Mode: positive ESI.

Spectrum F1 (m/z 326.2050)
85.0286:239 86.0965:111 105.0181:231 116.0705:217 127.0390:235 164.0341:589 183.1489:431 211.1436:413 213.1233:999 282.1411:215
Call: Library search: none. Formula candidates: C14H29N3NaO4+ (82% of fragment height). Small ions: 116.0705 C5H10NO2+, 105.0181 C3H5O4+, 86.0965 C5H12N+, 85.0286 C4H5O2+. RT 1.2 min.

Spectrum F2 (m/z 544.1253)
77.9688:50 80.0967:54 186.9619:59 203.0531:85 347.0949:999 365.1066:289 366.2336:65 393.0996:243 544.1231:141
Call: C20H27NNaO15+; most likely C20H27NO15 as [M+Na]+. No structure assigned. This ion alone may not settle the call. RT 0.9 min.
Peak assignments: 203.0531 C6H12NaO6+; 347.0949 C12H20NaO10+ loss of C8H7NO5; 393.0996 C13H22NaO12+ loss of C7H5NO3; 544.1231 C20H27NNaO15+ (precursor)

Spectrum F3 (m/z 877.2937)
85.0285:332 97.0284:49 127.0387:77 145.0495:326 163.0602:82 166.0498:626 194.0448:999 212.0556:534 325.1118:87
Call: Best ion formula, uncertain: C33H53N2O25+. RT 1.6 min.
Peak assignments: 85.0285 C4H5O2+; 97.0284 C5H5O2+; 127.0387 C6H7O3+; 145.0495 C6H9O4+; 163.0602 C6H11O5+; 166.0498 C8H8NO3+; 194.0448 C9H8NO4+; 212.0556 C9H10NO5+; 325.1118 C12H21O10+

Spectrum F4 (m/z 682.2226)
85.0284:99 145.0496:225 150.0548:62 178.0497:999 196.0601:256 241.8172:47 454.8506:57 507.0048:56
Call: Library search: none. Formula candidates: C45H32NO6+ (79% of fragment height). Small ions: 145.0496 C6H9O4+, 85.0284 C4H5O2+. RT 1.7 min.

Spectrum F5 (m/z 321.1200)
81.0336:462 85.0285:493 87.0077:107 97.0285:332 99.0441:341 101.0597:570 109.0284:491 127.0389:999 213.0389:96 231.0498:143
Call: C13H21O9+; most likely C13H20O9 as [M+H]+. No structure assigned. RT 0.7 min.
Peak assignments: 81.0336 C5H5O+; 85.0285 C4H5O2+; 87.0077 C3H3O3+; 97.0285 C5H5O2+; 99.0441 C5H7O2+; 101.0597 C5H9O2+; 109.0284 C6H5O2+; 127.0389 C6H7O3+ loss of C7H14O6; 231.0498 C9H11O7+ loss of C4H10O2

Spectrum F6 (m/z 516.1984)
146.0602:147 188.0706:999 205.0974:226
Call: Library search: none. Formula candidates: C26H34N3O4S2+ (87% of fragment height). RT 1.1 min.

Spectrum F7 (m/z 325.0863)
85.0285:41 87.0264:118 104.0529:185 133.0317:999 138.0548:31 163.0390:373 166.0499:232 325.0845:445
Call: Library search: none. Formula candidates: C14H17N2O5S+ (91% of fragment height). RT 2.5 min.

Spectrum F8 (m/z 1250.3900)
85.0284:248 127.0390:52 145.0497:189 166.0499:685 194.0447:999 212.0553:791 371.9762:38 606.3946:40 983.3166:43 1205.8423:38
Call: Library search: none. Formula: undetermined. Small ions: 145.0497 C6H9O4+, 127.0390 C6H7O3+, 85.0284 C4H5O2+. RT 1.9 min.

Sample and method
Organism or sample type: Zea mays, Bacillus subtilis
Acquired on: Q-Exactive
Preparation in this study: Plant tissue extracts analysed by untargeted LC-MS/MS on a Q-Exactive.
Time: time point T2
Material: sprout
Data set: Corn Time Laps II
Keywords: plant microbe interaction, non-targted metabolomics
